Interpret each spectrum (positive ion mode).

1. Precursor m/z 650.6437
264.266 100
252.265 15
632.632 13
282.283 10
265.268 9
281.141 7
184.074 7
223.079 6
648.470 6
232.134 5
Ion formula C42H84NO3+; adduct and structure open. A better scan would help confirm this. Some main peaks are unassigned, so the spectrum may be mixed. Elutes at 653 s.

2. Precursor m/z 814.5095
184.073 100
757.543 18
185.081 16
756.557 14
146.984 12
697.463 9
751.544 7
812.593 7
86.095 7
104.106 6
No confident formula. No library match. Elutes at 761 s.

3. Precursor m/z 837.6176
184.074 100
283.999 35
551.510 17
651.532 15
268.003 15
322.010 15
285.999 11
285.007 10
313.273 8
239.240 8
No confident formula. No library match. Elutes at 587 s.

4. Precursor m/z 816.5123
184.073 100
185.075 12
756.552 12
146.986 9
698.522 6
86.096 5 C5H12N+
757.568 3
697.451 3
267.994 3
573.472 3
A weak lead: PC 38:9;O, C46H74NO9P, [M+H]+. A better scan would help confirm this. Elutes at 660 s.

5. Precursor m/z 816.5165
184.073 100
756.537 21
146.984 18 C4H4O4P+
573.480 16
185.074 12
757.572 11
698.499 10
697.477 8 C39H70O8P+
757.529 6
86.092 6
Probably PC 38:9;O, C46H74NO9P, as [M+H]+. Elutes at 788 s.

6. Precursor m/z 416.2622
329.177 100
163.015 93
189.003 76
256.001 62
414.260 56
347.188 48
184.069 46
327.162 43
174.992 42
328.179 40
No confident formula. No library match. Elutes at 802 s.

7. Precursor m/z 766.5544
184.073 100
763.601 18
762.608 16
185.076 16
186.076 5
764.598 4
Ion C40H81NO10P+, likely [M+H]+ of C40H80NO10P; structure open. Class: Glycerophospholipids. Elutes at 463 s.

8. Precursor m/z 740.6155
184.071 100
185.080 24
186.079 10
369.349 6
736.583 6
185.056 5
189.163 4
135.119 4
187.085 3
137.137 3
Formula candidates: C40H87NO8P+, score 0.08. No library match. Elutes at 529 s.

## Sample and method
MS platform: maXis
This injection: method: C18 reverse phase, ESI positive, maXis Impact HD; run type: blank
Dataset: Antibiotic Mice All Tissue
Repository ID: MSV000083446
